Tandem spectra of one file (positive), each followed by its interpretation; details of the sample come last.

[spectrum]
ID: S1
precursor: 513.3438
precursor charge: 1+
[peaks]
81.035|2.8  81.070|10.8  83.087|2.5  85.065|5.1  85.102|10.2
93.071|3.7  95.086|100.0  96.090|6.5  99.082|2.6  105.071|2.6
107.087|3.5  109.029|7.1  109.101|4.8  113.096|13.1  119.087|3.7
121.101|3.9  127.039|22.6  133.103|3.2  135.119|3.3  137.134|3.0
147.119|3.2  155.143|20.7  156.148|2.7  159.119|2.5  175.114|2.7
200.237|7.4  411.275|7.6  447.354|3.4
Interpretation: Fragments with one fitting formula: 113.096 C7H13O+, 109.029 C6H5O2+, 95.086 C7H11+, 85.102 C6H13+, 85.065 C5H9O+, 81.070 C6H9+. Observed at 5.2 min.

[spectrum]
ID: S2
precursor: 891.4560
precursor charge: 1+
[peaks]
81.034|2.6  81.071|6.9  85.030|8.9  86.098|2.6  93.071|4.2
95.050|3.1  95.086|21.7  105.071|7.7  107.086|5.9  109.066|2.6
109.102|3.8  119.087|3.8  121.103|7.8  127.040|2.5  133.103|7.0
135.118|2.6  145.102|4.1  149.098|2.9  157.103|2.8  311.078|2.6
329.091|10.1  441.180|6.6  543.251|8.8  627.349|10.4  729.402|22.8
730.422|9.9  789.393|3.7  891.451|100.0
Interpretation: Precursor loses C6H10O5 to 729.402. Fragments with one fitting formula: 145.102 C11H13+, 135.118 C10H15+, 127.040 C6H7O3+, 107.086 C8H11+, 95.086 C7H11+, 95.050 C6H7O+, 81.034 C5H5O+. Observed at 5.2 min.

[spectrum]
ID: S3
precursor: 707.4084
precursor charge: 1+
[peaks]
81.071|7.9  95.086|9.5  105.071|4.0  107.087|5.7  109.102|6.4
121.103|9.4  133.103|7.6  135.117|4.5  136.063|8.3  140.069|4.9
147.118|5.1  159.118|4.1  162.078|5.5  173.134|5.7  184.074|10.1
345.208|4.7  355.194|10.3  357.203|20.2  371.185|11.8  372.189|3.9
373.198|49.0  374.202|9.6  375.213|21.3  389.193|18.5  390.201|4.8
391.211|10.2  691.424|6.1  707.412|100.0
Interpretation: Likely formula C40H60O9 ([M+Na]+, ion C40H60NaO9+). (p = 0.74). Observed at 5.1 min.
Assigned peaks: 95.086: C7H11+ | 105.071: C8H9+ | 109.102: C8H13+ | 135.117: C10H15+ | 147.118: C11H15+ | 159.118: C12H15+ | 184.074: C9H12O4+• | 345.208: C21H29O4+ | 357.203: C20H30NaO4+ | 373.198: C20H30NaO5+ | 389.193: C20H30NaO6+ | 707.412: C40H60NaO9+ (precursor)

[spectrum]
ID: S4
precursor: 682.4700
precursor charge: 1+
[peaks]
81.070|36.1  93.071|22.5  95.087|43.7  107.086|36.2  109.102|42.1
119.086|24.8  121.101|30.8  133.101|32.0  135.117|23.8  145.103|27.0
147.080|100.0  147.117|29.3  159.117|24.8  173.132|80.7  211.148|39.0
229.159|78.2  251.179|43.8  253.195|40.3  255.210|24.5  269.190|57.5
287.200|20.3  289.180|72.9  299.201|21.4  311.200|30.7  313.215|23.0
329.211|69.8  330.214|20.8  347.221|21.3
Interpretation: Likely formula C41H60O7 ([M+NH4]+, ion C41H64NO7+). (p = 0.83). Observed at 5.8 min.
Assigned peaks: 81.070: C6H9+ | 107.086: C8H11+ | 109.102: C8H13+ | 119.086: C9H11+ | 133.101: C10H13+ | 135.117: C10H15+ | 147.080: C10H11O+ | 147.117: C11H15+ | 159.117: C12H15+ | 173.132: C13H17+ | 211.148: C16H19+ | 229.159: C16H21O+ | 251.179: C19H23+ | 253.195: C19H25+ | 255.210: C19H27+ | 269.190: C19H25O+ | 287.200: C19H27O2+ | 289.180: C18H25O3+ | 299.201: C20H27O2+ | 311.200: C21H27O2+ | 329.211: C21H29O3+ | 347.221: C21H31O4+

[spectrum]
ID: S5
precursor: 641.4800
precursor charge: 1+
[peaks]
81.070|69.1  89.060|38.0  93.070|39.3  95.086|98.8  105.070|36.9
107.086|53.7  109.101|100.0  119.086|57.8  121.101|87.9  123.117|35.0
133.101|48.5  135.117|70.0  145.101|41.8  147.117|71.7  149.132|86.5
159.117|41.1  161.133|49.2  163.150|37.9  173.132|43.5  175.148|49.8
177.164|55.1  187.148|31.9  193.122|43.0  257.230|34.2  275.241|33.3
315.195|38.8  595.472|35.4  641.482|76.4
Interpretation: Fragments with one fitting formula: 173.132 C13H17+, 161.133 C12H17+, 159.117 C12H15+, 149.132 C11H17+, 147.117 C11H15+, 145.101 C11H13+, 135.117 C10H15+, 133.101 C10H13+, 123.117 C9H15+, 119.086 C9H11+, 109.101 C8H13+, 107.086 C8H11+, 105.070 C8H9+, 95.086 C7H11+, 93.070 C7H9+, 89.060 C4H9O2+, 81.070 C6H9+. Observed at 5.7 min.

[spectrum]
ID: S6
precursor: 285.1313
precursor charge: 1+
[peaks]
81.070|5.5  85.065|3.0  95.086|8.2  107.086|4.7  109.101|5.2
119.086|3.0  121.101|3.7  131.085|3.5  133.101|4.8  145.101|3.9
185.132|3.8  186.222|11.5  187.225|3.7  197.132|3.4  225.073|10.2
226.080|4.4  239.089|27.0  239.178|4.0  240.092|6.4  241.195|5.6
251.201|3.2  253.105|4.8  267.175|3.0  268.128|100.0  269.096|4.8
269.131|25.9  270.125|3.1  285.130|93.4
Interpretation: Candidate ion formulas, none certain: C18H21OS+ (64% of fragment height). Fragments with one fitting formula: 109.101 C8H13+, 95.086 C7H11+, 81.070 C6H9+. Observed at 5.2 min.

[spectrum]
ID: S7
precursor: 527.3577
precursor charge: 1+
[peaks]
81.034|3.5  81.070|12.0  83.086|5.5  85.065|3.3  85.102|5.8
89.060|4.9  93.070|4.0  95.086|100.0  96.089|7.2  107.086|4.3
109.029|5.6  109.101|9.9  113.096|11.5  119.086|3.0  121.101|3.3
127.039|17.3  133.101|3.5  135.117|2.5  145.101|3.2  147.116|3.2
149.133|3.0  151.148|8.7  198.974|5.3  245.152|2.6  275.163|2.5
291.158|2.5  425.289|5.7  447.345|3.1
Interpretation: Tentative composition C29H51O8+. This scan alone may not settle the call. (p = 0.74). Observed at 5.2 min.
Assigned peaks: 81.070: C6H9+ | 83.086: C6H11+ | 85.102: C6H13+ | 95.086: C7H11+ | 107.086: C8H11+ | 109.029: C6H5O2+ | 109.101: C8H13+ | 113.096: C7H13O+ | 127.039: C6H7O3+ | 151.148: C11H19+ | 425.289: C24H41O6+

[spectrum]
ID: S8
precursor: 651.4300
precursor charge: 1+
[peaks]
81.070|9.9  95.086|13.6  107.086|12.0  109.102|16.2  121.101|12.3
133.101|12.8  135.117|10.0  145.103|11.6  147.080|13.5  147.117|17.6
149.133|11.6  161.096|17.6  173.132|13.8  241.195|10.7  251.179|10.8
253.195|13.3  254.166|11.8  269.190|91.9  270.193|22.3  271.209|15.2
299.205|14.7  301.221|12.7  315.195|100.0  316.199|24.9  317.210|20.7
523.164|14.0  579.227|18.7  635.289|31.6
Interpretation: Fragments with one fitting formula: 173.132 C13H17+, 149.133 C11H17+, 147.117 C11H15+, 135.117 C10H15+, 133.101 C10H13+, 109.102 C8H13+, 107.086 C8H11+, 95.086 C7H11+, 81.070 C6H9+. Observed at 5.4 min.

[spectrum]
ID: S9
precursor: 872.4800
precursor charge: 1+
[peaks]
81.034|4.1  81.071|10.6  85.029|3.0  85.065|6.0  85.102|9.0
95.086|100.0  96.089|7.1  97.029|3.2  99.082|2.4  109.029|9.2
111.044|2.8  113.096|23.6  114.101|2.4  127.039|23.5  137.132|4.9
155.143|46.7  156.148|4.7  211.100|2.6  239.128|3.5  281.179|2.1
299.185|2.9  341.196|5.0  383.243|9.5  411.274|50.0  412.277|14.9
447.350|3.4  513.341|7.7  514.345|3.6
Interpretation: Fragments with one fitting formula: 113.096 C7H13O+, 109.029 C6H5O2+, 95.086 C7H11+, 85.102 C6H13+, 85.065 C5H9O+, 81.071 C6H9+. Observed at 5.2 min.

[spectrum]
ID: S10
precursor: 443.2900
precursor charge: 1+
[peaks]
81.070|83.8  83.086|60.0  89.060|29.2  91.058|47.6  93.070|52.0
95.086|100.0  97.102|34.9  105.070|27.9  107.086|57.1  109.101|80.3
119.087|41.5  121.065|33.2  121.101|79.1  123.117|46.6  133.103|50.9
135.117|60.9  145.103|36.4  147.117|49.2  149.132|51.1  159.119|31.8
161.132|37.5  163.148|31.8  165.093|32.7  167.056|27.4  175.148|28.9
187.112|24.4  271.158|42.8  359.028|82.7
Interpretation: Fragments with one fitting formula: 163.148 C12H19+, 161.132 C12H17+, 149.132 C11H17+, 147.117 C11H15+, 135.117 C10H15+, 123.117 C9H15+, 109.101 C8H13+, 107.086 C8H11+, 105.070 C8H9+, 97.102 C7H13+, 95.086 C7H11+, 93.070 C7H9+, 89.060 C4H9O2+, 83.086 C6H11+, 81.070 C6H9+. Observed at 5.6 min.

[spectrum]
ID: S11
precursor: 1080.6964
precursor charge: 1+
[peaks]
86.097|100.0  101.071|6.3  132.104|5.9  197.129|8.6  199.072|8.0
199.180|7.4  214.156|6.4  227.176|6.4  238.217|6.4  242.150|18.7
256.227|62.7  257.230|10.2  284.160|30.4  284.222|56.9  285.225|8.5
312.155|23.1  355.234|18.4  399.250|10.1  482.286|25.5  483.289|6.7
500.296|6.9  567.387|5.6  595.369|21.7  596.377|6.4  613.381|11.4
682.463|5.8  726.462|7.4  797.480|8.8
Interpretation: Fragments with one fitting formula: 101.071 C4H9N2O+, 86.097 C5H12N+. Observed at 5.5 min.

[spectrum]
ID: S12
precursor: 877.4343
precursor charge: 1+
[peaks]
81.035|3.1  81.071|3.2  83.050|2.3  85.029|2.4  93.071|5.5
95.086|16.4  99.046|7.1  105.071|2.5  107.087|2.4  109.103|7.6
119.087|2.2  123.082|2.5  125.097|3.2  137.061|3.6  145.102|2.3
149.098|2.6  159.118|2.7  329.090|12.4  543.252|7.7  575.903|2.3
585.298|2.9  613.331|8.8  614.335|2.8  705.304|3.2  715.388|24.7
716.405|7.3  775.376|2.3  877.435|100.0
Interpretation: Fragments with one fitting formula: 119.087 C9H11+, 95.086 C7H11+, 93.071 C7H9+. Observed at 5.2 min.

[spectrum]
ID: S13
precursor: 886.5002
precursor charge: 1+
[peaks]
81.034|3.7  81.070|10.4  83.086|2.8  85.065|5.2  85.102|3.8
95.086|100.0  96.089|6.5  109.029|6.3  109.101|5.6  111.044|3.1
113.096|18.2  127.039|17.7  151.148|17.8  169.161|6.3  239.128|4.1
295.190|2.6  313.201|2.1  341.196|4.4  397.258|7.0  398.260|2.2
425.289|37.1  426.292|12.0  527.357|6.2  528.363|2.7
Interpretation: Tentative composition C41H76NO19+. (p = 0.58). Observed at 5.2 min.
Structure candidates for C41H72O19 [M+NH4]+, most likely first: 22% CCCCCCCCCC(=O)OC1C(COC2OC(CO)C(O)C(O)C2O)OC(OC2C(O)C(O)OC(CO)C2O)C(OC(=O)CCCCCCC)C1OC(=O)C(C)CC | 15% CCC(C)CCCCCCC(=O)OC1C(COC2OC(CO)C(O)C(O)C2O)OC(OC2OC(CO)C(O)C(O)C2O)C(OC(=O)CCC(C)CC)C1OC(=O)C(C)CC | 7% CCCC(O)CCCCCCCCCCCC(=O)OC1C(OC2C(O)OC(COC(C)=O)C(O)C2O)OC(C)C(OC(=O)C(C)C(C)O)C1OC1OC(C)C(O)C(O)C1O | 5% CCCCCC(O)CCCCCCCCCC(=O)OC1C(OC2C(O)OC(COC(C)=O)C(O)C2O)OC(C)C(OC(=O)C(C)C(C)O)C1OC1OC(C)C(O)C(O)C1O | 51% other
Assigned peaks: 81.070: C6H9+ | 85.065: C5H9O+ | 95.086: C7H11+ | 109.029: C6H5O2+ | 109.101: C8H13+ | 113.096: C7H13O+ | 127.039: C6H7O3+ | 151.148: C11H19+ | 239.128: C13H19O4+ | 341.196: C18H29O6+ | 397.258: C22H37O6+ | 425.289: C24H41O6+ | 527.357: C29H51O8+

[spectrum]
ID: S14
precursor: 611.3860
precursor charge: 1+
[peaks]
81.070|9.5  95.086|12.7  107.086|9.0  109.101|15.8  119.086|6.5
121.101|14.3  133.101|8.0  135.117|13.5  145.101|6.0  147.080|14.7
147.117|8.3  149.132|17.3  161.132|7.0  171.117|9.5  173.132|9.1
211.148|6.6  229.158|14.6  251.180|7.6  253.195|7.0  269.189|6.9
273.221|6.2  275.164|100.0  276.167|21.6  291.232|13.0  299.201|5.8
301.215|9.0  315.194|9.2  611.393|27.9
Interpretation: Fragments with one fitting formula: 173.132 C13H17+, 171.117 C13H15+, 161.132 C12H17+, 149.132 C11H17+, 147.117 C11H15+, 145.101 C11H13+, 135.117 C10H15+, 133.101 C10H13+, 119.086 C9H11+, 109.101 C8H13+, 107.086 C8H11+, 95.086 C7H11+, 81.070 C6H9+. Observed at 5.3 min.

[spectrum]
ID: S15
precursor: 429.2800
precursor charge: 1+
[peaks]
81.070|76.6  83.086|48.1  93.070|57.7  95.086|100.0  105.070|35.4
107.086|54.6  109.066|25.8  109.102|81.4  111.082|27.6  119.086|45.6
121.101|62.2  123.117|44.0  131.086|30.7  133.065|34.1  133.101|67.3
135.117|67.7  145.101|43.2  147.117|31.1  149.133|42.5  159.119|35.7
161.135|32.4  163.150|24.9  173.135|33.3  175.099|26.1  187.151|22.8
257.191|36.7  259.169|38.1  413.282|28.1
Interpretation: Candidate ion formulas, none certain: C30H37O2+ (88% of fragment height). Fragments with one fitting formula: 149.133 C11H17+, 147.117 C11H15+, 145.101 C11H13+, 135.117 C10H15+, 133.101 C10H13+, 131.086 C10H11+, 123.117 C9H15+, 119.086 C9H11+, 109.102 C8H13+, 107.086 C8H11+, 105.070 C8H9+, 95.086 C7H11+, 93.070 C7H9+, 83.086 C6H11+, 81.070 C6H9+. Observed at 5.4 min.

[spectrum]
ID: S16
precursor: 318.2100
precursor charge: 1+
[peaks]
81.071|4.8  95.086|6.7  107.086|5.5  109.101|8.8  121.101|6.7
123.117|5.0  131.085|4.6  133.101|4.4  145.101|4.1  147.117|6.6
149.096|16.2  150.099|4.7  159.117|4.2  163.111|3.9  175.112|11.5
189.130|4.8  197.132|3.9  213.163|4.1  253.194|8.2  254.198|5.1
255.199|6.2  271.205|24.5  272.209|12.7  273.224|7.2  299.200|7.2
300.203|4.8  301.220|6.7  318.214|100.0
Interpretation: Fragments with one fitting formula: 123.117 C9H15+, 109.101 C8H13+, 107.086 C8H11+, 95.086 C7H11+, 81.071 C6H9+. Observed at 5.1 min.

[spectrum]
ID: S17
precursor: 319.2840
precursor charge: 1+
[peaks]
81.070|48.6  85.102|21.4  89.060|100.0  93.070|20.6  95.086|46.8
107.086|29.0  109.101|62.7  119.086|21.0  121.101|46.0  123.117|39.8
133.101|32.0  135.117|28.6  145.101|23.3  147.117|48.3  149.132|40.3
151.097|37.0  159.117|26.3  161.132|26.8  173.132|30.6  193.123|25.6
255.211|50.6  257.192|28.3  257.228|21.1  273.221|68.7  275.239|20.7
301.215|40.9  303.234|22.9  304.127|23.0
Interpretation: Fragments with one fitting formula: 119.086 C9H11+, 109.101 C8H13+, 107.086 C8H11+, 95.086 C7H11+, 93.070 C7H9+, 89.060 C4H9O2+, 85.102 C6H13+, 81.070 C6H9+. Observed at 5.5 min.

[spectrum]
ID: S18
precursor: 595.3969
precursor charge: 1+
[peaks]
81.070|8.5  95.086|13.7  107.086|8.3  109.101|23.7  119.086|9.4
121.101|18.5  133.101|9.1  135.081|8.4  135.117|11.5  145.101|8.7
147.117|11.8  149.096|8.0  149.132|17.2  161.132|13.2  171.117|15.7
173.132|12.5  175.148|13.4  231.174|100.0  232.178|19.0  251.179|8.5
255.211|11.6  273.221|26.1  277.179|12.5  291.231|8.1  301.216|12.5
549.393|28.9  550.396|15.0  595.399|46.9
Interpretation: Likely formula C37H54O6 ([M+H]+, ion C37H55O6+). (p = 0.78). Observed at 5.3 min.
Assigned peaks: 81.070: C6H9+ | 95.086: C7H11+ | 107.086: C8H11+ | 109.101: C8H13+ | 119.086: C9H11+ | 133.101: C10H13+ | 135.081: C9H11O+ | 135.117: C10H15+ | 145.101: C11H13+ | 147.117: C11H15+ | 149.096: C10H13O+ | 149.132: C11H17+ | 161.132: C12H17+ | 171.117: C13H15+ | 173.132: C13H17+ | 175.148: C13H19+ | 231.174: C16H23O+ | 251.179: C19H23+ | 255.211: C19H27+ | 273.221: C19H29O+ | 277.179: C17H25O3+ | 291.231: C19H31O2+ | 301.216: C20H29O2+ | 549.393: C36H53O4+ (CH2O2 lost) | 595.399: C37H55O6+ (precursor)

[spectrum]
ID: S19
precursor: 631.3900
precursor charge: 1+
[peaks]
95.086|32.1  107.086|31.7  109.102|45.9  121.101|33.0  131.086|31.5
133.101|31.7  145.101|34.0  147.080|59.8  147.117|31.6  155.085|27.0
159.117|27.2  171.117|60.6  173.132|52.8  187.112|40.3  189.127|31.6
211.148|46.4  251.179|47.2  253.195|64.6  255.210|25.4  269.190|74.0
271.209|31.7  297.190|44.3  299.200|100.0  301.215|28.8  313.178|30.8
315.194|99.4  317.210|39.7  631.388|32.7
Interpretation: Fragments with one fitting formula: 173.132 C13H17+, 171.117 C13H15+, 159.117 C12H15+, 155.085 C12H11+, 147.117 C11H15+, 145.101 C11H13+, 133.101 C10H13+, 131.086 C10H11+, 109.102 C8H13+, 107.086 C8H11+, 95.086 C7H11+. Observed at 5.4 min.

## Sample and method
Source given for the study: Homo sapiens
Acquired on: Q Exactive
Study design: Soil collected beneath the left hip of two human corpses in a forensic decomposition study was sampled at multiple time points after placement. The design follows soil metabolite changes over days of decomposition, including before and after rupture.
Preparation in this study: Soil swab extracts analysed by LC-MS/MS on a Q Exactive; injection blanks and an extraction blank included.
Sample: material: soil beneath corpse left hip; setting: pine forest; health: post rupture; treatment: corpse decomposition; time: 8 days since placement
Dataset: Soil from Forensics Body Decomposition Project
Keywords: Corpse, Swab, Decomposition
Repository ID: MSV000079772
